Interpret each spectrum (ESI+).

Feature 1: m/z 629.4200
86.0965	999	C5H12N+
89.0598	717
101.0711	392	C4H9N2O+
133.0863	372
70.0655	342	C4H8N+
72.0810	307	C4H10N+
157.1341	250	C8H17N2O+
227.1763	249	C12H23N2O2+
199.1808	245	C11H23N2O+
384.2240	224	C17H30N5O5+
87.0443	165	C4H7O2+
185.1286	147	C9H17N2O2+
313.1864	140
87.1000	82
120.0813	82	C8H10N+
215.1399	81	C10H19N2O3+
187.1439	79	C9H19N2O2+
177.1123	71
84.0445	67	C4H6NO+
385.2277	67
296.1983	65
200.1033	64	C8H14N3O3+
110.0714	60	C5H8N3+
409.2780	55
129.1025	54	C6H13N2O+
172.1094	48
155.0820	44	C7H11N2O2+
299.1730	44
Assignment: C30H57N6O8+; most likely C30H56N6O8 as [M+H]+. No structure assigned. This scan alone may not settle the call. Estimated probability 0.81. Observed at 3.4 min.

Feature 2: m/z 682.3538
682.3550	999	precursor
583.2867	403
440.2270	396
86.0964	366	C5H12N+
70.0655	352	C4H8N+
293.1589	327
345.0607	307
120.0809	213	C8H10N+
129.1022	199	C6H13N2O+
321.1538	95
486.2326	90
159.0774	77
110.0715	75	C5H8N3+
84.0808	74	C5H10N+
130.0501	70	C5H8NO3+
131.0820	69	C5H11N2O2+
84.0445	58	C4H6NO+
101.0713	55	C4H9N2O+
233.1652	54	C14H21N2O+
87.0997	54
620.4146	52
239.7371	47
506.5836	46
182.1302	41
425.4518	41
131.0991	41
72.0810	40	C4H10N+
69.9058	33
Assignment: C32H49N7NaO8+; most likely C32H49N7O8 as [M+Na]+. No structure assigned. Class: Polypeptides. This ion alone may not settle the call. Estimated probability 0.84. Observed at 3.5 min.

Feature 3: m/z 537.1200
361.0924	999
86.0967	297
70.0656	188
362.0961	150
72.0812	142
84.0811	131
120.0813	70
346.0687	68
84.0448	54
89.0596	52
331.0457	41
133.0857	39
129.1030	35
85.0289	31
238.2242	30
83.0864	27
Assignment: Low-mass fragments fit 120.0813 C8H10N+, 89.0596 C4H9O2+, 86.0967 C5H12N+, 84.0811 C5H10N+, 84.0448 C4H6NO+, 72.0812 C4H10N+, 70.0656 C4H8N+. Tentative formulas, best first: C19H25N2O16+ (score 0.16, explains 90%). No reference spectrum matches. Observed at 3.6 min.

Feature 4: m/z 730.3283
161.0598	999	C10H9O2+
95.0492	399	C6H7O+
95.0128	304	C5H3O2+
369.2068	240	C23H29O4+
359.1868	207	C21H27O5+
175.0755	185	C11H11O2+
187.0754	170	C12H11O2+
197.0962	152	C14H13O+
215.1068	148	C14H15O2+
105.0699	143	C8H9+
199.1119	141	C14H15O+
367.1908	137	C23H27O4+
157.1013	137	C12H13+
133.0649	136	C9H9O+
409.2012	134
81.0338	129	C5H5O+
227.1066	119	C15H15O2+
243.1014	118	C15H15O3+
171.1166	118	C13H15+
169.1014	118	C13H13+
86.0965	117
159.0806	116	C11H11O+
183.1166	116	C14H15+
185.0962	114	C13H13O+
121.0647	114	C8H9O+
341.2116	113	C22H29O3+
97.0285	113	C5H5O2+
135.0805	109	C9H11O+
Assignment: Tentatively Nomilinic acid glycoside, CC(=O)OC(CC(=O)O)C1(C)C(C(C)(C)O)CC(=O)C2(C)C1CCC(C)(C(OC1OC(CO)C(O)C(O)C1O)c1ccoc1)C21OC1C(=O)O or a related isomer (C34H48O16, [M+NH4]+). Estimated probability 0.51. Observed at 3.5 min.
Structure candidates for C34H48O16 [M+NH4]+, most likely first: Nomilinic acid glycoside, CC(=O)OC(CC(=O)O)C1(C)C(C(C)(C)O)CC(=O)C2(C)C1CCC(C)(C(OC1OC(CO)C(O)C(O)C1O)c1ccoc1)C21OC1C(=O)O (0.40); other (0.60)

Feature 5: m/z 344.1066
297.1103	999	C16H15N3O3+•
344.1065	321	precursor
282.0870	230	C15H12N3O3+ (C2H6S lost)
177.0548	163	C10H9O3+
298.1130	87
145.0287	60	C9H5O2+
Assignment: Tentatively Omeprazole sulfone, COc1ccc2nc(S(=O)(=O)Cc3ncc(C)c(OC)c3C)[nH]c2c1 (C17H19N3O4S, [M+H-H2O]+). This ion alone may not settle the call. Estimated probability 0.52. Observed at 3.5 min.

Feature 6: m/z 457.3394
151.0755	999	C9H11O2+
247.1329	383	C15H19O3+
265.1433	256
86.0965	155	C5H12N+
141.0183	76	C6H5O4+
229.1228	44	C15H17O2+
175.0755	41	C11H11O2+
70.0655	38
185.1654	33
199.1803	30
72.0811	29
227.1758	29
213.1597	26
245.1855	26
127.0754	24
457.3429	20	precursor
Assignment: C23H45N4O5+; most likely C23H44N4O5 as [M+H]+. No structure assigned. This scan alone may not settle the call. Estimated probability 0.84. Observed at 3.4 min.

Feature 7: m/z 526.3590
229.1550	999	C11H21N2O3+
70.0655	796	C4H8N+
141.0182	682	C6H5O4+
86.0966	656	C5H12N+
159.0290	241	C6H7O5+
85.0285	172	C4H5O2+
157.1337	154	C8H17N2O+
72.0810	137	C4H10N+
89.0598	134
185.1290	129	C9H17N2O2+
110.0713	114	C5H8N3+
120.0807	114	C8H10N+
133.0863	49
83.0854	46	C6H11+
129.1023	44	C6H13N2O+
95.0130	42	C5H3O2+
116.0701	40	C5H10NO2+
342.2419	40
131.0335	38
230.1586	36
183.1491	35
317.0500	35
127.0379	32
215.1399	31
156.0774	30
321.0875	29
481.7829	29
290.7767	25
Assignment: C26H48N5O6+; most likely C26H47N5O6 as [M+H]+. No structure assigned. Class: Polypeptides. Estimated probability 0.89. Observed at 3.6 min.

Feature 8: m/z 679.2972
337.1181	999	C19H17N2O4+
166.0864	933	C9H12NO2+
325.1181	441	C18H17N2O4+
490.1974	435	C27H28N3O6+
204.0658	428	C11H10NO3+
315.1332	357	C17H19N2O4+
299.1385	325	C17H19N2O3+
464.2201	324
297.1227	295	C17H17N2O3+
138.0914	257	C8H12NO+
522.2241	164	C28H32N3O7+
293.1277	132	C18H17N2O2+
309.1232	128	C18H17N2O3+
70.0653	126	C4H8N+
338.1217	118
136.0755	116	C8H10NO+
120.0809	115	C8H10N+
311.1385	108	C18H19N2O3+
319.1063	106	C16H17NO6+•
146.0600	105	C9H8NO+
190.0497	105	C10H8NO3+
491.2042	101	C24H31N2O9+
281.1284	94	C17H17N2O2+
110.0965	83	C7H12N+
285.1246	81	C16H17N2O3+
357.1454	81	C19H21N2O5+
150.0915	80	C9H12NO+
86.0967	78	C5H12N+
Assignment: Tentatively Hv-NCC-1, COC(=O)C1C(=O)c2c([nH]c(Cc3[nH]c(C=O)c(C)c3CCO)c2C)C1c1[nH]c(CC2NC(=O)C(C(O)CO)=C2C)c(C)c1CCC(=O)O (C35H42N4O10, [M+H]+). Estimated probability 0.55. Observed at 3.6 min.
Structure candidates for C35H42N4O10 [M+H]+, most likely first: Hv-NCC-1, COC(=O)C1C(=O)c2c([nH]c(Cc3[nH]c(C=O)c(C)c3CCO)c2C)C1c1[nH]c(CC2NC(=O)C(C(O)CO)=C2C)c(C)c1CCC(=O)O (0.55); other (0.45)

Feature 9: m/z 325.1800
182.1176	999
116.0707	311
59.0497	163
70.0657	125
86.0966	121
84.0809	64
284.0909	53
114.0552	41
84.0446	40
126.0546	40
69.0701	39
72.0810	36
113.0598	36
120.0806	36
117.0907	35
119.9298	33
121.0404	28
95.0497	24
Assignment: Low-mass fragments fit 116.0707 C5H10NO2+, 86.0966 C5H12N+, 84.0809 C5H10N+, 70.0657 C4H8N+, 59.0497 C3H7O+. No formula scored well. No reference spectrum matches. Observed at 3.4 min.

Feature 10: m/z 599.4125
86.0966	999	C5H12N+
185.1284	990	C9H17N2O2+
284.1969	836	C14H26N3O3+
89.0597	750
72.0810	661	C4H10N+
70.0655	456	C4H8N+
157.1336	419	C8H17N2O+
133.0860	411
397.2805	339	C20H37N4O4+
109.0282	276	C6H5O2+
120.0809	204	C8H10N+
239.1754	199	C13H23N2O2+
199.1804	195	C11H23N2O+
153.0551	160	C8H9O3+
213.1595	158	C11H21N2O2+
283.1750	155	C12H27O7+
110.0714	145	C5H8N3+
239.1506	116	C11H19N4O2+
227.1754	89	C12H23N2O2+
185.1648	86	C10H21N2O+
298.2128	74	C15H28N3O3+
369.2856	74	C19H37N4O3+
177.0545	72	C10H9O3+
203.1394	71	C9H19N2O3+
129.1018	71	C6H13N2O+
195.1225	67	C8H19O5+
84.0809	61	C5H10N+
247.0412	54
Assignment: C29H55N6O7+; most likely C29H54N6O7 as [M+H]+. No structure assigned. Estimated probability 0.75. Observed at 3.5 min.
Structure candidates for C29H54N6O7 [M+H]+, most likely first: CC(C)CC(NC(=O)C(C)N)C(=O)NC(CC(C)C)C(=O)NC(C(=O)NC(CC(C)C)C(=O)NC(C)C(=O)O)C(C)C (0.23); CCC(C)C(NC(=O)C(C)NC(=O)CNC(=O)C(CC(C)C)NC(=O)C(N)CC(C)C)C(=O)NC(CC(C)C)C(=O)O (0.04); other (0.73)

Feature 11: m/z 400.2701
400.2696	999	precursor
161.1326	644	C12H17+
121.1012	221	C9H13+
133.1011	143	C10H13+
60.0812	142	C3H10N+
97.0650	132	C6H9O+
105.0699	127	C8H9+
93.0699	127	C7H9+
95.0855	124	C7H11+
197.1538	121	C12H21O2+
119.0857	96	C9H11+
81.0701	93	C6H9+
85.0284	80	C4H5O2+
179.1430	66	C12H19O+
221.1540	60	C14H21O2+
79.0544	57	C6H7+
144.1020	57	C7H14NO2+
135.1167	52	C10H15+
70.0655	46	C4H8N+
162.1359	44
239.1648	42	C14H23O3+
105.0334	41	C7H5O+
67.0546	40	C5H7+
91.0543	39	C7H7+
86.0966	39	C5H12N+
69.0702	37	C5H9+
84.0808	36	C5H10N+
99.0804	21
Assignment: Tentatively the lipid CAR 14:2;O2 (C21H37NO6, [M+H]+). Estimated probability 0.59. Observed at 3.6 min.

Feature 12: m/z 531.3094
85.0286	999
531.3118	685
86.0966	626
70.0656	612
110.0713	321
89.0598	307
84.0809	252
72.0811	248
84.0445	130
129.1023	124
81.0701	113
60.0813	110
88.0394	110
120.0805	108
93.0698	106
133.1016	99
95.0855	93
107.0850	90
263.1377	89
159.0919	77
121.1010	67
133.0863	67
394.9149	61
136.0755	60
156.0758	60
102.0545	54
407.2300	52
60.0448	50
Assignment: Low-mass fragments fit 159.0919 C10H11N2+, 136.0755 C8H10NO+, 133.1016 C10H13+, 133.0863 C6H13O3+, 129.1023 C6H13N2O+, 121.1010 C9H13+, 120.0805 C8H10N+, 110.0713 C5H8N3+, 107.0850 C8H11+, 102.0545 C4H8NO2+, 95.0855 C7H11+, 93.0698 C7H9+, 89.0598 C4H9O2+, 88.0394 C3H6NO2+, 86.0966 C5H12N+, 85.0286 C4H5O2+, 84.0809 C5H10N+, 84.0445 C4H6NO+, 81.0701 C6H9+, 72.0811 C4H10N+, 70.0656 C4H8N+, 60.0813 C3H10N+. No formula scored well. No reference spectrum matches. Observed at 3.5 min.

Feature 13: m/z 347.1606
255.1128	999	C15H15N2O2+ (C3H8O3 lost)
297.1228	638	C17H17N2O3+ (CH6O2 lost)
269.1280	114	C16H17N2O2+ (C2H6O3 lost)
227.1181	97	C14H15N2O+
256.1163	91
315.1332	80	C17H19N2O4+ (CH4O lost)
85.0286	78	C4H5O2+
298.1276	70
329.1493	67	C18H21N2O4+ (H2O lost)
240.0895	60
332.0525	49
347.1613	43	precursor
242.1050	36
243.1130	36
86.0967	36
285.1233	33
238.0855	32
Assignment: C18H23N2O5+; most likely C18H22N2O5 as [M+H]+. No structure assigned. Estimated probability 0.81. Observed at 3.5 min.

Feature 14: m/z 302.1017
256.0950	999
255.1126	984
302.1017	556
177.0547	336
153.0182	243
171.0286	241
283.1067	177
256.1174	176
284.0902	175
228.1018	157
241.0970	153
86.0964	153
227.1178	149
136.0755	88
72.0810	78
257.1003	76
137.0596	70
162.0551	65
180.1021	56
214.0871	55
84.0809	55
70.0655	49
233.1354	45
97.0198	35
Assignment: Neutral losses: C2H2O3 to 228.1018. Low-mass fragments fit 136.0755 C8H10NO+, 86.0964 C5H12N+, 84.0809 C5H10N+, 72.0810 C4H10N+. No formula scored well. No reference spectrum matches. Observed at 3.4 min.

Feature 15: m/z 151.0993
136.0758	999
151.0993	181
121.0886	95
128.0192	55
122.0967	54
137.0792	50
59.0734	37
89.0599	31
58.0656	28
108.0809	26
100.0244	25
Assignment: Low-mass fragments fit 136.0758 C8H10NO+, 122.0967 C8H12N+. No formula scored well. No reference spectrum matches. Observed at 3.4 min.

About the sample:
Organism: Homo sapiens
Acquired on: Q Exactive
Preparation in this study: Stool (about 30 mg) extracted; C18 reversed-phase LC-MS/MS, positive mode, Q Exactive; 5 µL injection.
Material: feces
Method: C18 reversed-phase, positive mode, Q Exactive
Clinical group: inflammatory bowel disease
Data set: SEED - Hyperbaric
